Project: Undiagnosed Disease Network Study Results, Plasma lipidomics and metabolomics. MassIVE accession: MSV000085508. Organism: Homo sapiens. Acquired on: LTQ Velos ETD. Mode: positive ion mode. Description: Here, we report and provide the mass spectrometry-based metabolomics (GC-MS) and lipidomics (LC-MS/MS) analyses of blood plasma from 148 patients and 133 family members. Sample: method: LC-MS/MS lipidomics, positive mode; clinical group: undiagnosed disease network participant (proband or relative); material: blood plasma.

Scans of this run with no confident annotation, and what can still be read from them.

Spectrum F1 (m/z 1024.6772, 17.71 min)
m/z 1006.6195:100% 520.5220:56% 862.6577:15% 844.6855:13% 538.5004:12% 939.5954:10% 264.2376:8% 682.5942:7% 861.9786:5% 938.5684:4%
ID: Best ion formula, uncertain: C52H98NO18+. A better scan would help confirm this. Much of the strong signal is not assigned to this ion.

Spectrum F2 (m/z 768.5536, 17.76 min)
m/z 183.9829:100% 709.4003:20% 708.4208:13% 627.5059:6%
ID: Best ion formula, uncertain: C43H79NO8P+. A better scan would help confirm this. Much of the strong signal is not assigned to this ion.

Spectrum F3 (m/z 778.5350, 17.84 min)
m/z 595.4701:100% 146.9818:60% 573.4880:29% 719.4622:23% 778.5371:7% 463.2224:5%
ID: Best ion formula, uncertain: C42H78NNaO8P+. Class: Glycerophospholipids.
Peaks:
  146.9818 = C2H5NaO4P+
  463.2224 = C23H37NaO6P+
  573.4880 = C37H65O4+
  719.4622 = C39H69NaO8P+ (loss of C3H9N)
  778.5371 = C42H78NNaO8P+ precursor

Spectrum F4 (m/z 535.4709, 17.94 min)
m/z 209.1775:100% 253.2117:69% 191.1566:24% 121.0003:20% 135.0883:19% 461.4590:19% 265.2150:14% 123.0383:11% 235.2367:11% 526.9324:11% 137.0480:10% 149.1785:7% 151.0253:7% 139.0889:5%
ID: The ion is C34H63O4+. A better scan would help confirm this. Much of the strong signal is not assigned to this ion.

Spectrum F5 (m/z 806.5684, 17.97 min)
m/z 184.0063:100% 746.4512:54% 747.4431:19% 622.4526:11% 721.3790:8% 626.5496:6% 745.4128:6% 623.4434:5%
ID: Best ion formula, uncertain: C46H81NO8P+.

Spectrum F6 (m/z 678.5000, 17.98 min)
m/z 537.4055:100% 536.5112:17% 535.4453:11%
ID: Best ion formula, uncertain: C44H69ClNO2+. A better scan would help confirm this.

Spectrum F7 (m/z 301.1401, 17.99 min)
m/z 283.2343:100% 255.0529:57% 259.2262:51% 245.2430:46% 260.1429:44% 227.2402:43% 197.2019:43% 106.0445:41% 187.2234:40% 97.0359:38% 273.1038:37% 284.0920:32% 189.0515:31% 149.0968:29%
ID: Best ion formula, uncertain: C16H22NaO4+. A better scan would help confirm this.

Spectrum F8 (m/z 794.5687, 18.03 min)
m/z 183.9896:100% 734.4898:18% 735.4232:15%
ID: Best ion formula, uncertain: C45H81NO8P+. Much of the strong signal is not assigned to this ion.

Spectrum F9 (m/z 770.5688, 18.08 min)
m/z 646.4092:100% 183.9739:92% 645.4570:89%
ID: Best ion formula, uncertain: C43H81NO8P+. Much of the strong signal is not assigned to this ion.

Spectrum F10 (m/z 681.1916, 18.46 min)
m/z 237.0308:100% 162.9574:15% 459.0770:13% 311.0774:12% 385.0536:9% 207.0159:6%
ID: Ranked ion formulas (unconfirmed): C34H37N2O9S2+ 0.10.

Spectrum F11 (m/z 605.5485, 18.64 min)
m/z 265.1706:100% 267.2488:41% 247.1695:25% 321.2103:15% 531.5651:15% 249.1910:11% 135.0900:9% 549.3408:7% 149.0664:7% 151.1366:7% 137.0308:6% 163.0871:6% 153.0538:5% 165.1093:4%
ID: The ion is C39H73O4+. A better scan would help confirm this. Much of the strong signal is not assigned to this ion.

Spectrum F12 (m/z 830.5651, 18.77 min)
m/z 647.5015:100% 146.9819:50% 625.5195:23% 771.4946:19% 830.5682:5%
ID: Likely formula C46H82NO8P ([M+Na]+, ion C46H82NNaO8P+). Class: Glycerophospholipids.
Peaks:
  146.9819 = C2H5NaO4P+
  625.5195 = C41H69O4+
  771.4946 = C43H73NaO8P+ (loss of C3H9N)
  830.5682 = C46H82NNaO8P+ precursor

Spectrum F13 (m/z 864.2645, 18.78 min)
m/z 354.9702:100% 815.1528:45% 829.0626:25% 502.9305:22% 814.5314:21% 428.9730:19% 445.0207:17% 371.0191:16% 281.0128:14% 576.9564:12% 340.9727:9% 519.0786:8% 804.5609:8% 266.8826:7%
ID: Reads as siloxane background ion. A better scan would help confirm this.

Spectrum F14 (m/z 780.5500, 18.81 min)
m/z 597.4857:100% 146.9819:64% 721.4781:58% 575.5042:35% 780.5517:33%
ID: Likely formula C42H80NO8P ([M+Na]+, ion C42H80NNaO8P+).
Peaks:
  146.9819 = C2H5NaO4P+
  575.5042 = C37H67O4+
  721.4781 = C39H71NaO8P+ (loss of C3H9N)
  780.5517 = C42H80NNaO8P+ precursor

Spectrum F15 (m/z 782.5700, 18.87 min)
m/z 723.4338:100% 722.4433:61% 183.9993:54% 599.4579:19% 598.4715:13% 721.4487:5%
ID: Best ion formula, uncertain: C44H81NO8P+. A better scan would help confirm this. Much of the strong signal is not assigned to this ion.

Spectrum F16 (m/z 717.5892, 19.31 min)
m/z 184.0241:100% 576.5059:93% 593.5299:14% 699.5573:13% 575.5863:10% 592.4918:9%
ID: Best ion formula, uncertain: C40H82N2O6P+. A better scan would help confirm this.

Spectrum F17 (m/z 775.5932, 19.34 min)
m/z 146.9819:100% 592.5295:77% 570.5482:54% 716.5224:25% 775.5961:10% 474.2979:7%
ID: Best ion formula, uncertain: C42H84N2O8P+. A better scan would help confirm this.
Peaks:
  474.2979 = C24H45NO6P+
  592.5295 = C37H70NO4+
  716.5224 = C39H75NO8P+ (loss of C3H9N)
  775.5961 = C42H84N2O8P+ precursor

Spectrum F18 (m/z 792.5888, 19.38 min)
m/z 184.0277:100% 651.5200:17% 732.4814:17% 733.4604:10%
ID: Best ion formula, uncertain: C46H83NO7P+.
Peaks:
  184.0277 = C8H9O3P+•

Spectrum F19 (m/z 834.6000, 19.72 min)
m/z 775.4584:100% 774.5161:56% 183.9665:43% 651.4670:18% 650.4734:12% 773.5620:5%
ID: Best ion formula, uncertain: C48H85NO8P+. Much of the strong signal is not assigned to this ion.

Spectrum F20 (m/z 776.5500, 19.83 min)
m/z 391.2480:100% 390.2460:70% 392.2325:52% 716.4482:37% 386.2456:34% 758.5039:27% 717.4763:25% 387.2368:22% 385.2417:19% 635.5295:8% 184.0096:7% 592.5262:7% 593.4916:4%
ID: Best ion formula, uncertain: C45H77NO7P+. What was isolated is the M+2 isotope of that ion.

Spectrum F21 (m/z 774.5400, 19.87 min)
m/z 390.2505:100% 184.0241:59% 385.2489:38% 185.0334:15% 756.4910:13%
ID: Best ion formula, uncertain: C45H77NO7P+. A better scan would help confirm this.

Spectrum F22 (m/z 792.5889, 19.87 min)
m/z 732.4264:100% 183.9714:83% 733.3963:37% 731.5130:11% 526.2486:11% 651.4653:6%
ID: Best ion formula, uncertain: C46H83NO7P+. Much of the strong signal is not assigned to this ion.

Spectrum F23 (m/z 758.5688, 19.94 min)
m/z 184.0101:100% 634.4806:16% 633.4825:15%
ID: Best ion formula, uncertain: C42H81NO8P+. A better scan would help confirm this.

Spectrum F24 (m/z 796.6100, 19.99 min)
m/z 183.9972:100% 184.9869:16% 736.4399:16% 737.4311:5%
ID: Best ion formula, uncertain: C46H85NO7P+. What was isolated is the M+2 isotope of that ion.

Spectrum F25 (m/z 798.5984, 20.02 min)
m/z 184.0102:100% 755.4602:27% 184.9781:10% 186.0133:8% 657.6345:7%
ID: Best ion formula, uncertain: C45H85NO8P+. A better scan would help confirm this.

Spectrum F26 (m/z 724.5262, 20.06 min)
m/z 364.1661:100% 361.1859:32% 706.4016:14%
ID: Best ion formula, uncertain: C41H75NO7P+. A better scan would help confirm this.
Peaks:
  364.1661 = C19H27NO4P+

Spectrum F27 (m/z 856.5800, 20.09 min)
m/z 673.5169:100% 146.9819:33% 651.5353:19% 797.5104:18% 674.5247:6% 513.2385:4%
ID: A weak lead: PC 40:6, C48H84NO8P, [M+Na]+.
Peaks:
  146.9819 = C2H5NaO4P+
  513.2385 = C27H39NaO6P+
  651.5353 = C43H71O4+
  797.5104 = C45H75NaO8P+ (loss of C3H9N)

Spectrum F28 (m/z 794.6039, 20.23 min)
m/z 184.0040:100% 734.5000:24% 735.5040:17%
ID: Best ion formula, uncertain: C46H85NO7P+. A better scan would help confirm this.

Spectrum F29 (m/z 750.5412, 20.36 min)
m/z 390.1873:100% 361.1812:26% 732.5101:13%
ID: Best ion formula, uncertain: C43H77NO7P+.
